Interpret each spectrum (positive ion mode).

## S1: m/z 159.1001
148.9726 [990]; 141.9572 [1139]; 141.0897 [10000] C8H13O2+ (loss of H2O); 140.1095 [2773]; 139.0561 [1931]; 115.9777 [1337]; 113.9641 [941]; 113.0958 [2871] C7H13O+ (loss of CH2O2); 100.0815 [1732]; 99.0284 [1931]; 97.0664 [1683] C6H9O+ (loss of C2H6O2); 95.0823 [1188]
C8H15O3+; most likely C8H14O3 as [M+H]+. No structure assigned. Confidence 0.81. Retention time: 1.6 min.
Chance of each structure for C8H14O3 [M+H]+: 2,5,5-trimethyloxolane-3-carboxylic acid, CC1OC(C)(C)CC1C(=O)O 0.05 | 5-Oxooctanoic acid, CCCC(=O)CCCC(=O)O 0.04 | 7-keto-n-caprylic acid, CC(=O)CCCCCC(=O)O 0.04 | other 0.87

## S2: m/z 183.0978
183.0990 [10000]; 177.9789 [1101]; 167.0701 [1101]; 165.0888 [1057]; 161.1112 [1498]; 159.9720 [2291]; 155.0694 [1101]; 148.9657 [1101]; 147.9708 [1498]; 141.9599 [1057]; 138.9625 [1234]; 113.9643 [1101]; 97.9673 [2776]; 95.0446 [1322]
Best ion formula, uncertain: C6H11N6O+. A better scan would help confirm this. Much of the strong signal is not assigned to this ion. Retention time: 1.8 min.

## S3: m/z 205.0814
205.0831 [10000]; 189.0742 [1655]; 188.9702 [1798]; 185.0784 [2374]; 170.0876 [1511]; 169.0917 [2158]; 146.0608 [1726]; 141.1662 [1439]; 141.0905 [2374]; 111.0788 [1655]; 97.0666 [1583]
The ion is C10H14NaO3+. This ion alone may not settle the call. Retention time: 1.8 min.

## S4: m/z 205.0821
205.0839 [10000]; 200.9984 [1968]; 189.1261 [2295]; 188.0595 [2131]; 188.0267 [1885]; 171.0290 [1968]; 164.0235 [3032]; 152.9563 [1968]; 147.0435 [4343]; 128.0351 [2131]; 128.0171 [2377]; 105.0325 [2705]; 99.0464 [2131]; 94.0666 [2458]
Best ion formula, uncertain: C10H14NaO3+. This ion alone may not settle the call. Much of the strong signal is not assigned to this ion. Retention time: 1.8 min.

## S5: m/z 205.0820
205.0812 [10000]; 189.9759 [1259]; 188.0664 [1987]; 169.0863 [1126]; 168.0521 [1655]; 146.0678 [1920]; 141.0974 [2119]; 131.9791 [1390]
The ion is C10H14NaO3+. This ion alone may not settle the call. Retention time: 1.9 min.

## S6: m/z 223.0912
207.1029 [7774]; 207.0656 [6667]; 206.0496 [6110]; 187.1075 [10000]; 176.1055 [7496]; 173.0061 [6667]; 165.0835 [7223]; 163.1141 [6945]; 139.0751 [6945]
Best ion formula, uncertain: C10H16NaO4+. This ion alone may not settle the call. Retention time: 1.9 min.

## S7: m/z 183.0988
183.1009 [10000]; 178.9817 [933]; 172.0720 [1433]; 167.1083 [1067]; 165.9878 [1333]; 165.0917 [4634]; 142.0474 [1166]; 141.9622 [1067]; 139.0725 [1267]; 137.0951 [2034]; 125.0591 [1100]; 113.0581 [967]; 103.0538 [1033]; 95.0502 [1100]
Best ion formula, uncertain: C6H11N6O+. A better scan would help confirm this. Retention time: 1.9 min.

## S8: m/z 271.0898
271.0896 [4822] C11H15N2O6+ (precursor); 253.0897 [1554]; 252.9807 [1355]; 229.0813 [10000] C9H13N2O5+ (loss of C2H2O); 208.1385 [1116]; 206.0779 [1075]; 201.1985 [1075]; 183.0778 [3984] C8H11N2O3+ (loss of C3H4O3); 173.0556 [1355] C6H9N2O4+ (loss of C5H6O2); 163.0885 [1554] C9H11N2O+; 149.1039 [1355]; 139.0845 [1036]; 136.0780 [1274]; 116.0720 [1434] C5H10NO2+
Best ion formula, uncertain: C11H15N2O6+. A better scan would help confirm this. Confidence 0.59. Retention time: 1.9 min.

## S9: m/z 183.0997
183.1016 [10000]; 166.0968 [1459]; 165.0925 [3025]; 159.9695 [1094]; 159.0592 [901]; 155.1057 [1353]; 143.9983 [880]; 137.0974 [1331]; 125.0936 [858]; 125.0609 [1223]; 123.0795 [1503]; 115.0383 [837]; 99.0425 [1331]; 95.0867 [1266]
Best ion formula, uncertain: C10H15O3+. Retention time: 1.9 min.

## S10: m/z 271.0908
271.0926 [7349] C11H15N2O6+ (precursor); 259.1252 [1658]; 253.0827 [4089] C11H13N2O5+ (loss of H2O); 253.0425 [2209]; 235.1235 [2045]; 229.0826 [10000] C9H13N2O5+ (loss of C2H2O); 227.1002 [2817] C10H15N2O4+ (loss of CO2); 183.0777 [8120] C8H11N2O3+ (loss of C3H4O3); 173.0927 [2100] C7H13N2O3+ (loss of C4H2O3); 140.0445 [1713]; 139.0871 [2651] C7H11N2O+; 138.0789 [1768]; 133.0659 [2266] C9H9O+; 129.0829 [1547]
Best ion formula, uncertain: C11H15N2O6+. A better scan would help confirm this. Confidence 0.69. Retention time: 1.9 min.

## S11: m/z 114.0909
114.0916 [10000] C6H12NO+ (precursor); 97.0666 [2000] C6H9O+ (loss of NH3); 96.0802 [2076] C6H10N+ (loss of H2O)
C6H12NO+; most likely C6H11NO as [M+H]+. No structure assigned. A better scan would help confirm this. Confidence 0.84. Retention time: 1.9 min.
Chance of each structure for C6H11NO [M+H]+: 1-imino-4-methylpentan-3-one, CC(C)C(=O)CC=N 0.23 | CCC(O)=CC(C)=N 0.05 | other 0.72

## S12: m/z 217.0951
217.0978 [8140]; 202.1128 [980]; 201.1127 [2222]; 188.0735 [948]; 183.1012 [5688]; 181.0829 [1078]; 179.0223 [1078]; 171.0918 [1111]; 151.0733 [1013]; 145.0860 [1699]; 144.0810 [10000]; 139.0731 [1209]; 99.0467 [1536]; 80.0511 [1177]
Best ion formula, uncertain: C12H13N2O2+. Retention time: 2.0 min.

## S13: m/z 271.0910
252.0893 [1168]; 234.9486 [1204]; 232.0862 [1241]; 230.0882 [1970]; 229.0833 [10000] C9H13N2O5+ (loss of C2H2O); 212.1376 [1313]; 183.0757 [3687] C8H11N2O3+ (loss of C3H4O3); 178.0537 [1241]; 164.1054 [1241] C10H14NO+; 163.0865 [2263] C9H11N2O+; 159.0554 [1898] C9H7N2O+; 142.0427 [1095]; 139.0864 [3906] C7H11N2O+; 95.0505 [1277] C6H7O+
Best ion formula, uncertain: C11H15N2O6+. A better scan would help confirm this. Confidence 0.59. Retention time: 2.0 min.

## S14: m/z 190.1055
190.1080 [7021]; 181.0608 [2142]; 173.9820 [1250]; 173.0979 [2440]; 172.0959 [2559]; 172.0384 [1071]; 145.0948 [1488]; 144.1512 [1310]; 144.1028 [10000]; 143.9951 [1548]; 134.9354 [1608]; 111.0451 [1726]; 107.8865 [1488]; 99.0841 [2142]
The ion is C8H16NO4+. A better scan would help confirm this. Retention time: 2.0 min.

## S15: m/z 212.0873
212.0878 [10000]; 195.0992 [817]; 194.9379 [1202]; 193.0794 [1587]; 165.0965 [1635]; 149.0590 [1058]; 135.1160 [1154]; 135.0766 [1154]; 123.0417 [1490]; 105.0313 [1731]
Best ion formula, uncertain: C8H15NNaO4+. This ion alone may not settle the call. Retention time: 2.0 min.

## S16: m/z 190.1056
190.1085 [6294] C8H16NO4+ (precursor); 182.1258 [964]; 173.0949 [660]; 172.0940 [3706]; 162.0246 [1066]; 155.1137 [1726]; 145.1041 [964]; 145.0825 [1117]; 144.1015 [10000] C7H14NO2+ (loss of CH2O2); 118.0818 [1573]
The ion is C8H16NO4+. A better scan would help confirm this. Confidence 0.96. Retention time: 2.0 min.

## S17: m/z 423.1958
421.2658 [438]; 406.7117 [551]; 402.1900 [480]; 366.0728 [466]; 292.0868 [1102]; 291.0860 [4661] C13H16NaO6+; 231.0670 [621] C13H11O4+; 225.1078 [932] C10H18NaO4+; 224.0966 [890]; 223.0932 [10000] C10H16NaO4+; 201.0883 [438] C11H14NaO2+; 165.0526 [932] C7H10NaO3+; 139.0358 [1497] C5H8NaO3+; 123.0484 [508]
Best ion formula, uncertain: C20H32NaO8+. A better scan would help confirm this. Confidence 0.84. Retention time: 2.0 min.

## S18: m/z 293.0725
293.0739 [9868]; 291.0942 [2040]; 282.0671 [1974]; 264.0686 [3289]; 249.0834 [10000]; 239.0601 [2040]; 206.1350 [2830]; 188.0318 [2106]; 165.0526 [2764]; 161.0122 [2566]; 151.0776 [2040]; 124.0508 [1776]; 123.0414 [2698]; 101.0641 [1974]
Mass differences fit CO2 to 249.0834. Formula: undetermined. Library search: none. Retention time: 2.0 min.

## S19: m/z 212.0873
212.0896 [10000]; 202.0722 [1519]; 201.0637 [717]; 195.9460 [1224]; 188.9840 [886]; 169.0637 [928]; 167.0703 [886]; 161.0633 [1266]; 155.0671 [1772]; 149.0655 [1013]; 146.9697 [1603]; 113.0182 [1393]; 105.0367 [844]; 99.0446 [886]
The ion is C8H15NNaO4+. This ion alone may not settle the call. Retention time: 2.1 min.

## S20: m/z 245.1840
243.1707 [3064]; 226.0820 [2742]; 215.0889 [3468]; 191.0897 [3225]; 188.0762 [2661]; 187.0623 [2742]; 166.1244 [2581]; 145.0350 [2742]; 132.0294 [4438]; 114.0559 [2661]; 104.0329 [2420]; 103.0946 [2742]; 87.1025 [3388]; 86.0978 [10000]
Low-mass fragments fit 114.0559 C5H8NO2+, 104.0329 C3H6NO3+. Formula: undetermined. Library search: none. Retention time: 2.1 min.

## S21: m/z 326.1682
326.1711 [10000] C15H24N3O5+ (precursor); 308.1539 [432]; 281.1654 [470]; 280.1653 [7085] C14H22N3O3+ (loss of CH2O2); 267.1166 [461]; 262.1542 [836] C14H20N3O2+ (loss of CH2O2 + H2O); 253.1520 [545] C13H21N2O3+ (loss of C2H3NO2); 236.1719 [404]; 234.1411 [348]; 229.0436 [376]; 223.1239 [320]; 193.0627 [329]; 110.0668 [414]; 90.0542 [348] C3H8NO2+
C15H24N3O5+; most likely C15H23N3O5 as [M+H]+. No structure assigned. Class: Carboxylic acids and derivatives. A better scan would help confirm this. Confidence 0.75. Retention time: 2.1 min.
Chance of each structure for C15H23N3O5 [M+H]+: O=C(O)CCCCCCCC(=O)NC(Cc1cnc[nH]1)C(=O)O (in silico) 0.14 | other 0.86

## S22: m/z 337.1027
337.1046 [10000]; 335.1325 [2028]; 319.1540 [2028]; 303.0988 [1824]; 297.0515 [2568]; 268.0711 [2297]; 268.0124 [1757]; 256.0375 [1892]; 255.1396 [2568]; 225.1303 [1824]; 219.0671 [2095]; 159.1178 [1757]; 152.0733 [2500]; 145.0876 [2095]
Best ion formula, uncertain: C18H18NaO5+. This ion alone may not settle the call. Much of the strong signal is not assigned to this ion. Retention time: 2.1 min.

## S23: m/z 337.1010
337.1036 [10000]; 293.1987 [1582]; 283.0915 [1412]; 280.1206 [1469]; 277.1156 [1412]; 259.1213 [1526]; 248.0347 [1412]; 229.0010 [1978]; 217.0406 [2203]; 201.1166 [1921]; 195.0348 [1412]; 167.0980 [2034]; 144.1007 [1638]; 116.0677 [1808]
Best ion formula, uncertain: C18H18NaO5+. This ion alone may not settle the call. Much of the strong signal is not assigned to this ion. Retention time: 2.1 min.

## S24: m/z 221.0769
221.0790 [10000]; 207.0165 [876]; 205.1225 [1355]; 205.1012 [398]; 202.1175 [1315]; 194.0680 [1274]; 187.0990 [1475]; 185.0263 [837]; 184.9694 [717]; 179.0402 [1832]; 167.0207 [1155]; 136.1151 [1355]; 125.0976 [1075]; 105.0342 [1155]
The ion is C10H14NaO4+. This ion alone may not settle the call. Retention time: 2.2 min.

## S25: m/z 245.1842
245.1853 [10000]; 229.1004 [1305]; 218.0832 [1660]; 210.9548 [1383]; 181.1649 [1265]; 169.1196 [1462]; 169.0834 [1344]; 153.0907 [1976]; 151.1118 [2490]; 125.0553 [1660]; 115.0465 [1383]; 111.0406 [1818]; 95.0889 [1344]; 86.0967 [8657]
Best ion formula, uncertain: C12H25N2O3+. A better scan would help confirm this. Retention time: 2.2 min.

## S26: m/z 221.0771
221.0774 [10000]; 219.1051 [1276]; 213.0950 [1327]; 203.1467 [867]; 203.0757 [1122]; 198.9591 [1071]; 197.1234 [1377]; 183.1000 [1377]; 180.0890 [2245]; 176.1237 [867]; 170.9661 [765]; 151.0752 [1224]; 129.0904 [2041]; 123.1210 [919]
Best ion formula, uncertain: C10H14NaO4+. This ion alone may not settle the call. Retention time: 2.3 min.

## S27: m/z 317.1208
299.1129 [3184] C14H19O7+ (loss of H2O); 281.1016 [5532] C14H17O6+ (loss of 2 H2O); 264.0948 [1945]; 263.0912 [5127] C14H15O5+ (loss of 3 H2O); 251.0906 [2649] C13H15O5+ (loss of CH6O3); 227.0909 [6260] C11H15O5+ (loss of C3H6O3); 210.0833 [2286]; 209.0794 [10000] C11H13O4+; 197.0806 [6816] C10H13O4+; 195.0638 [1624] C10H11O4+; 194.0580 [2522]; 185.0776 [2864]; 182.0580 [1752]; 178.0615 [1965]
C14H21O8+; most likely C14H20O8 as [M+H]+. No structure assigned. Confidence 0.82. Retention time: 2.3 min.

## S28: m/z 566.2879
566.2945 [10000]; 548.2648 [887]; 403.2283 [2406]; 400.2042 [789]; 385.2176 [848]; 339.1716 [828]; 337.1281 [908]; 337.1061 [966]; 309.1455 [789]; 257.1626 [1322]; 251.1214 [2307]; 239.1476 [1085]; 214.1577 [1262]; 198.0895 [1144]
Formula candidates: C29H45NO8P+ 0.11. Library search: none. Retention time: 2.3 min.

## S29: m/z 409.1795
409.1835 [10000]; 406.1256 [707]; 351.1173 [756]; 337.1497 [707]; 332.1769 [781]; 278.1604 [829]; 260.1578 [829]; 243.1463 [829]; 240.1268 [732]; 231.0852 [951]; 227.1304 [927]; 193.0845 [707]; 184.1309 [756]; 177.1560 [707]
Best ion formula, uncertain: C19H30NaO8+. This ion alone may not settle the call. Retention time: 2.4 min.

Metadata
Organism: Homo sapiens
Acquired on: maXis
Study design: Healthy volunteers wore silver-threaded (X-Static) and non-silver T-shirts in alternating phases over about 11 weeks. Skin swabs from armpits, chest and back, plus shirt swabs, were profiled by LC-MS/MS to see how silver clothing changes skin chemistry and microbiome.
Material: skin swab, lower back
Clinical group: healthy
Method: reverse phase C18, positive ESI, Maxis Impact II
Time: Week 4
Title: Lululemon clothes study
Repository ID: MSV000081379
